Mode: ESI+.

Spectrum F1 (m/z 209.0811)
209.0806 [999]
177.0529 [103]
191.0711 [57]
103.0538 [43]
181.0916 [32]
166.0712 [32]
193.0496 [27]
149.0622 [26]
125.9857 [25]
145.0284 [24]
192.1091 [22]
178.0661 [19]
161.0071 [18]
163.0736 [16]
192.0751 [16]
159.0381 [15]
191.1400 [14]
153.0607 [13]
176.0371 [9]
Ion C11H13O4+, likely [M+H]+ of C11H12O4; structure open. tR 193 s.

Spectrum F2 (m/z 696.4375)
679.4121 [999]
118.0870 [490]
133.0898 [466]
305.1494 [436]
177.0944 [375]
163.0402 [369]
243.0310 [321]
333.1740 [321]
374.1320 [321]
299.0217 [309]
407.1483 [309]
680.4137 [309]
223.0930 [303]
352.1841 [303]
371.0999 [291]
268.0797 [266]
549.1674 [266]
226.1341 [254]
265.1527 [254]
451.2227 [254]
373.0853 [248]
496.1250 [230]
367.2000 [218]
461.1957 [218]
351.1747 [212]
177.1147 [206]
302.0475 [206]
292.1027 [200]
Composition C30H66NO16+; not identified further. This scan alone may not settle the call. tR 194 s.

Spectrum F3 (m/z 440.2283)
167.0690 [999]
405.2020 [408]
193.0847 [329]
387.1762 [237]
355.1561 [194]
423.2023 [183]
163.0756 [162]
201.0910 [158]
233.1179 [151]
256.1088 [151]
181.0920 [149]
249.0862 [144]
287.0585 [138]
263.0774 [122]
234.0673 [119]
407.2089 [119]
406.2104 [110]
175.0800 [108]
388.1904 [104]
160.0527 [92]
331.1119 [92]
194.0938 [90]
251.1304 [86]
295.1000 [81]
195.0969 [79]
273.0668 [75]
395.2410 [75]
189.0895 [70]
Ion formula probably C22H34NO8+. tR 197 s.
Candidates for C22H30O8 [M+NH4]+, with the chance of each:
- 5,5'-Dimethoxysecoisolariciresinol, COc1cc(CC(CO)C(CO)Cc2cc(OC)c(O)c(OC)c2)cc(OC)c1O 38%
- other 62%
Peaks:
- 423.2023 C22H31O8+ loss of NH3
- 388.1904 C22H28O6+•
- 355.1561 C21H23O5+ loss of CH11NO3
- 263.0774 C10H15O8+
- 234.0673 C16H10O2+•
- 233.1179 C14H17O3+
- 201.0910 C13H13O2+
- 193.0847 C11H13O3+
- 189.0895 C12H13O2+
- 167.0690 C9H11O3+
- 163.0756 C10H11O2+

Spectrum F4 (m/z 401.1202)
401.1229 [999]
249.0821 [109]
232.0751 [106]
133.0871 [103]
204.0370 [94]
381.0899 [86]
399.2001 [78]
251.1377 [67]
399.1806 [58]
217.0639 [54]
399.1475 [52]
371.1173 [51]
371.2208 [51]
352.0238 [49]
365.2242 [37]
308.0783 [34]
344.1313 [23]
Ion formula probably C16H26KO9+. This ion alone may not settle the call. tR 204 s.

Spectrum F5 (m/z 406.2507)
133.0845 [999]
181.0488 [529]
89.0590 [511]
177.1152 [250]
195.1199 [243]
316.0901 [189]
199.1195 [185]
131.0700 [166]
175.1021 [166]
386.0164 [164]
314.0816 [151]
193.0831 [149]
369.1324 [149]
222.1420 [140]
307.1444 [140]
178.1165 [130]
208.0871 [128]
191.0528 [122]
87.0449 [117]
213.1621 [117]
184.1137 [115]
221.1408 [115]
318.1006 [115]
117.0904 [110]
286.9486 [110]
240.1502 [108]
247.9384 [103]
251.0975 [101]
Low-mass fragments fit 89.0590 C4H9O2+, 87.0449 C4H7O2+. Possible markers: 89.0590 (polyethylene glycol unit). tR 205 s.

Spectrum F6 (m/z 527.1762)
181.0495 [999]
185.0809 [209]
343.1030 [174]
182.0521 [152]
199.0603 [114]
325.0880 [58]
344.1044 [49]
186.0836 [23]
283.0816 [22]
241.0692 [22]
[M+H]+ of C24H30O13; a weak lead is COc1cc(C(=O)OCC2OC(Oc3cc(OC)c(OC)c(OC)c3)C(O)C(O)C2O)cc(OC)c1O or something close to it. Class: Tannins. tR 206 s.
Candidates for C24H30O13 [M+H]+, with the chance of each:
- COc1cc(C(=O)OCC2OC(Oc3cc(OC)c(OC)c(OC)c3)C(O)C(O)C2O)cc(OC)c1O 12%
- COc1cc(OC)c(OC2OC(COC(=O)c3cc(OC)c(O)c(OC)c3)C(O)C(O)C2O)c(OC)c1 (in silico) 4%
- other 84%
Peaks:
- 343.1030 C15H19O9+
- 199.0603 C9H11O5+
- 185.0809 C9H13O4+
- 181.0495 C9H9O4+

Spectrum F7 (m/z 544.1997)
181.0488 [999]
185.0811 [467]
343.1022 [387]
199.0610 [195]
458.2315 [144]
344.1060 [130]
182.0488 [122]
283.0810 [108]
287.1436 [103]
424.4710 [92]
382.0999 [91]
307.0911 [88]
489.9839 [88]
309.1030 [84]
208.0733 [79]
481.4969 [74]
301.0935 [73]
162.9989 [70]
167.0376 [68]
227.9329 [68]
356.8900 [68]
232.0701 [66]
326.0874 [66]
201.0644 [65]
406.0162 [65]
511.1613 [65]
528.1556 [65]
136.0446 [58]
Ion formula probably C24H34NO13+. tR 207 s.
Candidates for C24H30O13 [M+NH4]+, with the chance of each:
- COc1cc(C(=O)OCC2OC(Oc3cc(OC)c(OC)c(OC)c3)C(O)C(O)C2O)cc(OC)c1O 21%
- other 79%
Peaks:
- 382.0999 C13H20NO12+
- 343.1022 C15H19O9+
- 326.0874 C14H16NO8+
- 287.1436 C21H19O+
- 283.0810 C13H15O7+
- 199.0610 C9H11O5+
- 185.0811 C9H13O4+
- 181.0488 C9H9O4+

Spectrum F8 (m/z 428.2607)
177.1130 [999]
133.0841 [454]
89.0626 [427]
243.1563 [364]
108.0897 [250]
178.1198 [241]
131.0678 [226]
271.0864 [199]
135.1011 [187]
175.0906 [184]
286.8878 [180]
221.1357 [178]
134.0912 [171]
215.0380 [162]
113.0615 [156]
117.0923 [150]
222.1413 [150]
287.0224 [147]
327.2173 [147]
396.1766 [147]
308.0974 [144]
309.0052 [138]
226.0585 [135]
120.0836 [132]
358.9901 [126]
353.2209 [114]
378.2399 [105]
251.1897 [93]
Ion formula probably C22H38NO7+. This scan alone may not settle the call. Much of the strong signal is not assigned to this ion. tR 209 s.

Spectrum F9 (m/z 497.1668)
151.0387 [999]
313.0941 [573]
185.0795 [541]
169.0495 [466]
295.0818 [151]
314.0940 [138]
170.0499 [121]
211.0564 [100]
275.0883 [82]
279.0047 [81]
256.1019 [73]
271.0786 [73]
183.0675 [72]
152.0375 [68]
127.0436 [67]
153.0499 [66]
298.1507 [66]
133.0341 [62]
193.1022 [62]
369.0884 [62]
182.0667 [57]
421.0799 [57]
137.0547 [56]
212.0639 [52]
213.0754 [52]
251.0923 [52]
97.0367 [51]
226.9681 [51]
Ion C23H29O12+, likely [M+H]+ of C23H28O12; structure open. This scan alone may not settle the call. tR 209 s.
Candidates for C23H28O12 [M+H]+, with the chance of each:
- COc1cc(C(=O)OCC2OC(Oc3cc(OC)c(OC)c(OC)c3)C(O)C(O)C2O)ccc1O 12%
- other 88%
Peaks:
- 314.0940 C21H14O3+•
- 295.0818 C14H15O7+
- 251.0923 C13H15O5+
- 226.9681 C4H3O11+
- 213.0754 C10H13O5+
- 193.1022 C15H13+
- 185.0795 C9H13O4+
- 169.0495 C8H9O4+
- 151.0387 C8H7O3+

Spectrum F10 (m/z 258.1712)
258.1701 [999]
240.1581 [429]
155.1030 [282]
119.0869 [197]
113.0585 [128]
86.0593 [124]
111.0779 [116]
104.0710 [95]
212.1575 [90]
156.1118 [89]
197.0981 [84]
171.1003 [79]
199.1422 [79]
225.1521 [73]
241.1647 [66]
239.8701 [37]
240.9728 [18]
Ion formula probably C13H24NO4+. This scan alone may not settle the call. tR 216 s.

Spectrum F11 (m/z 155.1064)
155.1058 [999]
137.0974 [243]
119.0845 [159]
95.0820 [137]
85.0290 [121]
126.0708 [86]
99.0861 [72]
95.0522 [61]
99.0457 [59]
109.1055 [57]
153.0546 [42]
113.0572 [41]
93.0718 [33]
Composition C9H15O2+; not identified further. This scan alone may not settle the call. tR 220 s.

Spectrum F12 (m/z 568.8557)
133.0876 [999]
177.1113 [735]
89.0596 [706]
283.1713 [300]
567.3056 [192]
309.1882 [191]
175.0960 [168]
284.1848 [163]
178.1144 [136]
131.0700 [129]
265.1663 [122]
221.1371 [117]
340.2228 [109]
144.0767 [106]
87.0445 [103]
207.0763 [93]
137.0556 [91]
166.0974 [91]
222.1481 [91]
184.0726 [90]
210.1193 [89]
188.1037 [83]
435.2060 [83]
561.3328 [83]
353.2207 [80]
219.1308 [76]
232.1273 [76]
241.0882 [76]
Low-mass fragments fit 89.0596 C4H9O2+, 87.0445 C4H7O2+. Possible markers: 89.0596 (polyethylene glycol unit). tR 222 s.

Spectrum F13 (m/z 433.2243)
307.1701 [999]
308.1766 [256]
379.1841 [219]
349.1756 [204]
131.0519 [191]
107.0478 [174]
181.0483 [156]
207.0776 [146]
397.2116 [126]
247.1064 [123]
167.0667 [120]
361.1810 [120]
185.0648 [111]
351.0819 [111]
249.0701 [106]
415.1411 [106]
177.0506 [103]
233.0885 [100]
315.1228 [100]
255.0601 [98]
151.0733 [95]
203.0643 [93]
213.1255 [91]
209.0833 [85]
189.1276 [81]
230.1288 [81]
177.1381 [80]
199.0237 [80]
Ion formula probably C24H33O7+. This scan alone may not settle the call. tR 225 s.

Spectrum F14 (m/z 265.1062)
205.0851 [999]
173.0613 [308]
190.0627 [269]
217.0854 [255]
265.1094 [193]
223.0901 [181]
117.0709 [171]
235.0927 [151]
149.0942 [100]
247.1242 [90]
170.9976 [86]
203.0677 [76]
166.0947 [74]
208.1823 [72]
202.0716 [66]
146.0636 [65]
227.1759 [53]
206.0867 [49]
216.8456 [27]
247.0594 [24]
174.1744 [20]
Ion C14H17O5+, likely [M+H]+ of C14H16O5; structure open. This scan alone may not settle the call. tR 226 s.
Peaks:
- 265.1094 C14H17O5+ (precursor)
- 217.0854 C13H13O3+ loss of CH4O2
- 205.0851 C12H13O3+ loss of C2H4O2
- 190.0627 C11H10O3+•
- 117.0709 C9H9+

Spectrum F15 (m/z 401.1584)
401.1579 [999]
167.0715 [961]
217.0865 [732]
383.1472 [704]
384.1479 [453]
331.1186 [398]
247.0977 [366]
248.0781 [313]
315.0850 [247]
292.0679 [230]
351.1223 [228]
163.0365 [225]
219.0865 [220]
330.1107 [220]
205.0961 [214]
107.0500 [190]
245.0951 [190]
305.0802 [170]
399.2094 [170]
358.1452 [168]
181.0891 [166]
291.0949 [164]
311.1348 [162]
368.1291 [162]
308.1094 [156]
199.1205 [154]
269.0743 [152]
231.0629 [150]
Composition C22H25O7+; not identified further. tR 227 s.

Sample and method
Organism or sample type: Homo sapiens
Acquired on: maXis
Preparation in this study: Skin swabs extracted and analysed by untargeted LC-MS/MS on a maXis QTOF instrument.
Run details: material: skin swab; clinical group: healthy
Dataset: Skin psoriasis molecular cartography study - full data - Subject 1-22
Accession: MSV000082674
